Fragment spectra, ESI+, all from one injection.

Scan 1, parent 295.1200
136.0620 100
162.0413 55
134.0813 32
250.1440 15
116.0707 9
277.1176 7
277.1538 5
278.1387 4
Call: Low-mass fragments fit 136.0620 C5H6N5+, 116.0707 C5H10NO2+. Often a marker: 136.0620 (protonated adenine); isomers are possible. It comes off at 186 s.

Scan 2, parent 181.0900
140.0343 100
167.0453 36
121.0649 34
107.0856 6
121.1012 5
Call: No annotation. It comes off at 208 s.

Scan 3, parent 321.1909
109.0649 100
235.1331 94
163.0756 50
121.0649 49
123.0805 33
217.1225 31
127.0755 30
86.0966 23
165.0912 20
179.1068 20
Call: Low-mass fragments fit 127.0755 C7H11O2+, 121.0649 C8H9O+, 109.0649 C7H9O+, 86.0966 C5H12N+. Often a marker: 86.0966 (leucine or isoleucine immonium); isomers are possible. It comes off at 217 s.

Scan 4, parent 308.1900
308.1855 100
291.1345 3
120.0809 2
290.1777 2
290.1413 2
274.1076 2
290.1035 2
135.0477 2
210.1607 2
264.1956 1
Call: Low-mass fragments fit 120.0809 C8H10N+. Often a marker: 120.0809 (phenylalanine immonium); isomers are possible. It comes off at 199 s.

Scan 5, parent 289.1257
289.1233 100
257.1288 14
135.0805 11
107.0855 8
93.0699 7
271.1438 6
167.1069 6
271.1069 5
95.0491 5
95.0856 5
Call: Low-mass fragments fit 135.0805 C9H11O+, 107.0855 C8H11+, 95.0856 C7H11+, 95.0491 C6H7O+, 93.0699 C7H9+. It comes off at 203 s.

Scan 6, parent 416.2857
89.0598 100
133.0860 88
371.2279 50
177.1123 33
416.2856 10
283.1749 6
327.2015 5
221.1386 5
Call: C18H42NO9+; most likely C18H38O9 as [M+NH4]+. No structure assigned. It comes off at 213 s.
Ranked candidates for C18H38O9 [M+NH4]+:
  0.41 3,6,9,12,15,18,21,24-octaoxahexacosan-1-ol, CCOCCOCCOCCOCCOCCOCCOCCOCCO
  0.59 none of these
Annotated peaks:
  89.0598 = C4H9O2+
  133.0860 = C6H13O3+
  177.1123 = C8H17O4+
  221.1386 = C10H21O5+
  283.1749 = C12H27O7+
  327.2015 = C14H31O8+ (loss of C4H11NO)
  371.2279 = C16H35O9+ (loss of C2H7N)
  416.2856 = precursor

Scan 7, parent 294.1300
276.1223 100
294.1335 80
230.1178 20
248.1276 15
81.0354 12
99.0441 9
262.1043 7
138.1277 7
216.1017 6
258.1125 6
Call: Low-mass fragments fit 138.1277 C9H16N+, 99.0441 C5H7O2+. It comes off at 211 s.

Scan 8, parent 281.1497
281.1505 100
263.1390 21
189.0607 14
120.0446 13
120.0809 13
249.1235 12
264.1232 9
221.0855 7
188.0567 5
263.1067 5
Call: C14H21N2O4+; most likely C14H20N2O4 as [M+H]+. No structure assigned. It comes off at 189 s.
Annotated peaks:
  120.0446 = C7H6NO+
  120.0809 = C8H10N+
  249.1235 = C13H17N2O3+ (loss of CH4O)
  263.1390 = C14H19N2O3+ (loss of H2O)
  264.1232 = C14H18NO4+ (loss of NH3)
  281.1505 = precursor

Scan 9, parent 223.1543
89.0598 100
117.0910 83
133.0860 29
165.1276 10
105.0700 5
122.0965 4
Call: Tentatively 3,6,9,12-Tetraoxatetradecan-1-ol, CCOCCOCCOCCOCCO (C10H22O5, [M+H]+). It comes off at 210 s.
Ranked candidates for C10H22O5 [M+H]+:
  0.56 3,6,9,12-Tetraoxatetradecan-1-ol, CCOCCOCCOCCOCCO
  0.44 none of these
Annotated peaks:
  89.0598 = C4H9O2+
  105.0700 = C8H9+
  117.0910 = C6H13O2+
  133.0860 = C6H13O3+ (loss of C4H10O2)

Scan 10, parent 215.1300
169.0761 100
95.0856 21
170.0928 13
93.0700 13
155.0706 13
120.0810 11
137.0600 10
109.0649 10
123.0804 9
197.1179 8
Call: Formula candidates: C12H15N4+ (score 0.51, explains 52%). If right, neutral C12H14N4, [M+H]+. If C12H15N4+: main product ions: 169.0761 C11H9N2+, 120.0810 C8H10N+, 95.0856 C7H11+, 93.0700 C7H9+. It comes off at 197 s.

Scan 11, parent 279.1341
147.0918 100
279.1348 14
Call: [M+H]+ of C14H18N2O4, probably alpha-ribazole, Cc1cc2ncn(C3OC(CO)C(O)C3O)c2cc1C. Class: Nucleoside and nucleotide analogues. It comes off at 190 s.
Ranked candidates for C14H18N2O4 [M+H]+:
  0.79 alpha-ribazole, Cc1cc2ncn(C3OC(CO)C(O)C3O)c2cc1C
  0.21 none of these
Annotated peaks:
  147.0918 = C9H11N2+
  279.1348 = precursor

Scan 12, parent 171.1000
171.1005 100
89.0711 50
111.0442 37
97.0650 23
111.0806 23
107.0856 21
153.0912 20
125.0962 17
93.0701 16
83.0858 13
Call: Best ion formula, uncertain: C7H16NaO3+. Another ion of the same compound would help confirm this. It comes off at 215 s.

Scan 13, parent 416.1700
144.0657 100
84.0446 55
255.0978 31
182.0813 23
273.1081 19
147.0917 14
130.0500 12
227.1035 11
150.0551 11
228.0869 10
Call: Low-mass fragments fit 147.0917 C9H11N2+, 144.0657 C6H10NO3+, 130.0500 C5H8NO3+, 84.0446 C4H6NO+. Often a marker: 84.0446 (glutamate or glutamine fragment); isomers are possible. It comes off at 183 s.

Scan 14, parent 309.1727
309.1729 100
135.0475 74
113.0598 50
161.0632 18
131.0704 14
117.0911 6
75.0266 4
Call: Best ion formula, uncertain: C14H29O5S+. It comes off at 197 s.
Annotated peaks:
  75.0266 = C3H7S+
  113.0598 = C6H9O2+
  117.0911 = C6H13O2+
  131.0704 = C6H11O3+
  135.0475 = C5H11O2S+
  161.0632 = C7H13O2S+
  309.1729 = precursor

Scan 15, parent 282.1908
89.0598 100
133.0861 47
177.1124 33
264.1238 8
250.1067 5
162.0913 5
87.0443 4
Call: [M+NH4]+ of C12H24O6, probably 18-Crown-6, C1COCCOCCOCCOCCOCCO1. Class: Organooxygen compounds. It comes off at 214 s.
Ranked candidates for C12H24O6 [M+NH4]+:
  0.78 18-Crown-6, C1COCCOCCOCCOCCOCCO1
  0.22 none of these
Annotated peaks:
  87.0443 = C4H7O2+
  89.0598 = C4H9O2+
  133.0861 = C6H13O3+
  177.1124 = C8H17O4+

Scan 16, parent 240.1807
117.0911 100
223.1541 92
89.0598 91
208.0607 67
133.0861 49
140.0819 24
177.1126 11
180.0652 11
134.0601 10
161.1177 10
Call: Tentatively 3,6,9,12-Tetraoxatetradecan-1-ol, CCOCCOCCOCCOCCO (C10H22O5, [M+NH4]+). Class: Organooxygen compounds. It comes off at 212 s.
Ranked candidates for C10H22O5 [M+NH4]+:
  0.66 3,6,9,12-Tetraoxatetradecan-1-ol, CCOCCOCCOCCOCCO
  0.34 none of these
Annotated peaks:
  89.0598 = C4H9O2+
  117.0911 = C6H13O2+
  161.1177 = C8H17O3+ (loss of C2H9NO2)
  177.1126 = C8H17O4+ (loss of C2H9NO)
  223.1541 = C10H23O5+ (loss of NH3)

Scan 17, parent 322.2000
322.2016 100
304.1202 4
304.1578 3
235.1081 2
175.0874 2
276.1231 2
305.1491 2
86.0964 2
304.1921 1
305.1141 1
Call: Low-mass fragments fit 86.0964 C5H12N+. Often a marker: 86.0964 (leucine or isoleucine immonium); isomers are possible. It comes off at 206 s.

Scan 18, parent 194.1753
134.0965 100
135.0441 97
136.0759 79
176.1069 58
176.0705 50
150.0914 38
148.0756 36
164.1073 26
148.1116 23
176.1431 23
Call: No annotation. It comes off at 188 s.

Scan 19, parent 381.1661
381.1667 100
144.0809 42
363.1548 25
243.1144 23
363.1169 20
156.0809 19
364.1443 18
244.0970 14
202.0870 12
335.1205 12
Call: C18H25N2O7+; most likely C18H24N2O7 as [M+H]+. No structure assigned. It comes off at 184 s.
Annotated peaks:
  144.0809 = C10H10N+
  156.0809 = C11H10N+
  202.0870 = C12H12NO2+
  244.0970 = C14H14NO3+
  363.1548 = C18H23N2O6+ (loss of H2O)
  381.1667 = precursor

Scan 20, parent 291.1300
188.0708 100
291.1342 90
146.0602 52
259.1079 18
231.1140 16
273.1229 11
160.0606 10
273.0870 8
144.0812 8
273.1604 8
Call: Low-mass fragments fit 160.0606 C6H10NO4+. It comes off at 190 s.

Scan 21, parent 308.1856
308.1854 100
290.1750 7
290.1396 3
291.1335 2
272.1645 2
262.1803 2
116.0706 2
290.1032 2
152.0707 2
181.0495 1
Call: The ion is C17H26NO4+. This scan alone may not settle the call. It comes off at 206 s.
Annotated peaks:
  116.0706 = C5H10NO2+
  152.0707 = C8H10NO2+
  181.0495 = C9H9O4+
  262.1803 = C16H24NO2+ (loss of CH2O2)
  272.1645 = C17H22NO2+ (loss of 2 H2O)
  290.1750 = C17H24NO3+ (loss of H2O)
  308.1854 = precursor

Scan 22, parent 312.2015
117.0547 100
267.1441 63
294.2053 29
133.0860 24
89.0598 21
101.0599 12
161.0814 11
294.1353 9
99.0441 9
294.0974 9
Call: C13H30NO7+; most likely C13H26O7 as [M+NH4]+. No structure assigned. It comes off at 198 s.
Annotated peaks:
  89.0598 = C4H9O2+
  99.0441 = C5H7O2+
  101.0599 = C5H9O2+
  117.0547 = C5H9O3+
  133.0860 = C6H13O3+
  161.0814 = C7H13O4+
  267.1441 = C11H23O7+ (loss of C2H7N)

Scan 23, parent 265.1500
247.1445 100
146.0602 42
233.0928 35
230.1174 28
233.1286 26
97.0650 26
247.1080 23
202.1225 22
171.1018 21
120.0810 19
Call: Low-mass fragments fit 120.0810 C8H10N+. Often a marker: 120.0810 (phenylalanine immonium); isomers are possible. It comes off at 202 s.

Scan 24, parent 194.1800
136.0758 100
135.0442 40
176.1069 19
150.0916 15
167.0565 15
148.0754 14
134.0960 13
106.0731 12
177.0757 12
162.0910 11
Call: Not annotated. It comes off at 194 s.

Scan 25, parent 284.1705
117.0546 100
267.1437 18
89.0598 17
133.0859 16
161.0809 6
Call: Tentatively COC(=O)COCCOCCOCCOCCO (C11H22O7, [M+NH4]+). Class: Carboxylic acids and derivatives. It comes off at 199 s.
Ranked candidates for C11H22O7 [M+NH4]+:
  0.69 COC(=O)COCCOCCOCCOCCO
  0.31 none of these
Annotated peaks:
  89.0598 = C4H9O2+
  117.0546 = C5H9O3+
  133.0859 = C6H13O3+
  267.1437 = C11H23O7+ (loss of NH3)

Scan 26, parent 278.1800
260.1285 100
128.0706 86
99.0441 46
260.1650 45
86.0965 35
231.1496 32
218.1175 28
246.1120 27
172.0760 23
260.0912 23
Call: Low-mass fragments fit 86.0965 C5H12N+. Often a marker: 86.0965 (leucine or isoleucine immonium); isomers are possible. It comes off at 193 s.

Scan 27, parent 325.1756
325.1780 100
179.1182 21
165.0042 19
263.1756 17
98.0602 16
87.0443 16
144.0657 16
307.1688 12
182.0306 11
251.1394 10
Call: Best ion formula, uncertain: C16H25N2O5+. This scan alone may not settle the call. It comes off at 206 s.
Annotated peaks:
  87.0443 = C4H7O2+
  98.0602 = C5H8NO+
  144.0657 = C6H10NO3+
  179.1182 = C10H15N2O+
  251.1394 = C13H19N2O3+ (loss of C3H6O2)
  263.1756 = C15H23N2O2+ (loss of CH2O3)
  325.1780 = precursor

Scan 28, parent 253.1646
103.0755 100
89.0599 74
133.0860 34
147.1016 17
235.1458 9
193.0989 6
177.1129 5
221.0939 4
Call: Formula candidates: C11H25O6+ (score 0.70, explains 61%). If right, neutral C11H24O6, [M+H]+. If C11H25O6+: peaks explained: 177.1129 C8H17O4+, 147.1016 C7H15O3+, 133.0860 C6H13O3+, 103.0755 C5H11O2+, 89.0599 C4H9O2+. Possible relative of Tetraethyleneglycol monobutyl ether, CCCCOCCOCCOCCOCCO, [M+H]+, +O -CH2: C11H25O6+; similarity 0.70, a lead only. It comes off at 195 s.

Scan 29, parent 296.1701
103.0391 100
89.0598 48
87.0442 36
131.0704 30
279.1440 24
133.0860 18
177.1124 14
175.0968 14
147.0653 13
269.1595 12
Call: Tentatively 1,4,7,10,13,16-hexaoxacyclooctadecan-2-one, O=C1COCCOCCOCCOCCOCCO1 (C12H22O7, [M+NH4]+). It comes off at 215 s.
Ranked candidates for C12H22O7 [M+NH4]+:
  0.66 1,4,7,10,13,16-hexaoxacyclooctadecan-2-one, O=C1COCCOCCOCCOCCOCCO1
  0.34 none of these
Annotated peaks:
  87.0442 = C4H7O2+
  89.0598 = C4H9O2+
  103.0391 = C4H7O3+
  131.0704 = C6H11O3+
  133.0860 = C6H13O3+
  147.0653 = C6H11O4+
  175.0968 = C8H15O4+
  177.1124 = C8H17O4+
  269.1595 = C11H25O7+ (loss of HCN)
  279.1440 = C12H23O7+ (loss of NH3)

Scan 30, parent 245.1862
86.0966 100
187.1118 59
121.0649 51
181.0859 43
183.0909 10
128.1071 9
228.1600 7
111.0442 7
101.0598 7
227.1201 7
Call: C12H25N2O3+; most likely C12H24N2O3 as [M+H]+. No structure assigned. It comes off at 207 s.
Annotated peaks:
  86.0966 = C5H12N+
  101.0598 = C5H9O2+
  111.0442 = C6H7O2+
  121.0649 = C8H9O+
  128.1071 = C7H14NO+
  228.1600 = C12H22NO3+ (loss of NH3)

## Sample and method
Source given for the study: environmental samples
Mass spectrometer: Q Exactive
Sample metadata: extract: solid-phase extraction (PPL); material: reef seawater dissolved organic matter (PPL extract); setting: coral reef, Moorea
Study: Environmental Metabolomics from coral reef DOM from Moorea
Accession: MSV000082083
